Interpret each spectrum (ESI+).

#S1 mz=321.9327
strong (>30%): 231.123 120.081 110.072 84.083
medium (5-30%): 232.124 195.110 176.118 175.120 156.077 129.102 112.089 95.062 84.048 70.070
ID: Low-mass fragments fit 95.062 C5H7N2+. It comes off at 3.1 min.

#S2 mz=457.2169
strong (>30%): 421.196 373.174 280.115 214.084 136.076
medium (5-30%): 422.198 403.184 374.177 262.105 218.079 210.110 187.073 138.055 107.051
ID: Likely formula C21H32N2O9 ([M+H]+, ion C21H33N2O9+). Likely class: Carboxylic acids and derivatives. (p = 0.89). It comes off at 3.2 min.
Fragment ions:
  m/z 421.196 C21H29N2O7+ (loss of 2 H2O)
  m/z 373.174 C20H25N2O5+ (loss of CH8O4)
  m/z 187.073 C7H11N2O4+
  m/z 138.055 C7H8NO2+
  m/z 136.076 C8H10NO+
  m/z 107.051 C7H7O+

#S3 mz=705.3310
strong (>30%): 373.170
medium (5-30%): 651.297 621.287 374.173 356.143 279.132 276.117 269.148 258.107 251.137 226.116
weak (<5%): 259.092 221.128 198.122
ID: Not annotated. It comes off at 3.2 min.

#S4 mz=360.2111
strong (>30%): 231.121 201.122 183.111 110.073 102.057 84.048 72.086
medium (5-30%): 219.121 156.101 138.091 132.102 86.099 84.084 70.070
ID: Tentatively Glu-Val-Leu, CC(C)CC(NC(=O)C(NC(=O)C(N)CCC(=O)O)C(C)C)C(=O)O or a related isomer (C16H29N3O6, [M+H]+). (p = 0.51). It comes off at 3.2 min.
Possible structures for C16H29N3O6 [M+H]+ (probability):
  Glu-Val-Leu, CC(C)CC(NC(=O)C(NC(=O)C(N)CCC(=O)O)C(C)C)C(=O)O, p=0.18
  Glu-Val-Ile, CCC(C)C(NC(=O)C(NC(=O)C(N)CCC(=O)O)C(C)C)C(=O)O, p=0.11
  none of these, p=0.71
Fragment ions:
  m/z 231.121 C11H19O5+
  m/z 201.122 C9H17N2O3+
  m/z 183.111 C9H15N2O2+
  m/z 156.101 C8H14NO2+
  m/z 138.091 C8H12NO+
  m/z 132.102 C6H14NO2+
  m/z 102.057 C4H8NO2+

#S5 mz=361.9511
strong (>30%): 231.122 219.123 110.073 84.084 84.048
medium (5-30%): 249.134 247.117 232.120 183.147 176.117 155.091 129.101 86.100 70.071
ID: Unknown. It comes off at 3.3 min.

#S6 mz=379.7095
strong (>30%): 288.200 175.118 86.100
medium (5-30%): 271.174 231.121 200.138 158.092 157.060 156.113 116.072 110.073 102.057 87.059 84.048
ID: Low-mass fragments fit 116.072 C5H10NO2+, 102.057 C4H8NO2+. It comes off at 3.3 min.

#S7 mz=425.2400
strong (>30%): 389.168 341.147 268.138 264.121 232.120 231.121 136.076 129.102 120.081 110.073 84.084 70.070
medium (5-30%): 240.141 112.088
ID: Unknown. It comes off at 3.3 min.

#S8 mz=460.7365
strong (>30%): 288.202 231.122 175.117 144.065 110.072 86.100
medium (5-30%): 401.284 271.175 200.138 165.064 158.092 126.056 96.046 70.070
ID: Low-mass fragments fit 96.046 C5H6NO+. It comes off at 3.3 min.

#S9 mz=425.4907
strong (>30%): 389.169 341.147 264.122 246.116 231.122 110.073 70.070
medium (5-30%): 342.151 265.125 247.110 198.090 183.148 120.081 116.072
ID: Low-mass fragments fit 120.081 C8H10N+, 116.072 C5H10NO2+. Possible markers: 120.081 (phenylalanine immonium). It comes off at 3.4 min.

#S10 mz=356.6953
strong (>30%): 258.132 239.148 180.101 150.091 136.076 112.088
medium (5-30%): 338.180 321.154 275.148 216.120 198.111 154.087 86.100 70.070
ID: Unassigned. It comes off at 3.4 min.

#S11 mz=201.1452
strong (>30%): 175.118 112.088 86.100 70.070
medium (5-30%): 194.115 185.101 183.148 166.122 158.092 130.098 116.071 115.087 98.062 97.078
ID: Low-mass fragments fit 97.078 C5H9N2+. It comes off at 3.4 min.

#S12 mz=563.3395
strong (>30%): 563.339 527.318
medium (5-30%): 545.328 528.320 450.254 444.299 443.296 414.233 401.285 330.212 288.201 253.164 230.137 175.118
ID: Best ion formula, uncertain: C24H47N6O9+. (p = 0.69). It comes off at 3.5 min.
Fragment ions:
  m/z 563.339 C24H47N6O9+ (precursor)
  m/z 545.328 C24H45N6O8+ (loss of H2O)
  m/z 527.318 C24H43N6O7+ (loss of 2 H2O)
  m/z 450.254 C18H36N5O8+
  m/z 414.233 C18H32N5O6+
  m/z 401.285 C18H37N6O4+
  m/z 330.212 C14H28N5O4+
  m/z 288.201 C12H26N5O3+
  m/z 230.137 C11H20NO4+
  m/z 175.118 C6H15N4O2+

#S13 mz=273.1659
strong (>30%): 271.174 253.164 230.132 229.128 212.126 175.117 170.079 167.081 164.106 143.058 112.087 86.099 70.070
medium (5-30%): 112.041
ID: Neutral losses: HF to 253.164. Low-mass fragments fit 112.041 C5H6NO2+. It comes off at 3.5 min.

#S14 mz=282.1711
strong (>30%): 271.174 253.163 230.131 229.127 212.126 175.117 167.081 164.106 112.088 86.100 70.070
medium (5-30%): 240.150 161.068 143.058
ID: Formula candidates: C12H28NO4S+, score 0.14. It comes off at 3.5 min.

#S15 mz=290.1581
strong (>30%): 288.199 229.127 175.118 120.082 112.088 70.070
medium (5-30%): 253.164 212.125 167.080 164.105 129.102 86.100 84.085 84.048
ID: No annotation. It comes off at 3.6 min.

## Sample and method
Source given for the study: food metagenome
Instrument: maXis
Method: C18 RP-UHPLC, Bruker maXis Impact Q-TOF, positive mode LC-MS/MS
Extract: ethanol
Material: food and beverage
Project: Global Foodomics dataset 3500
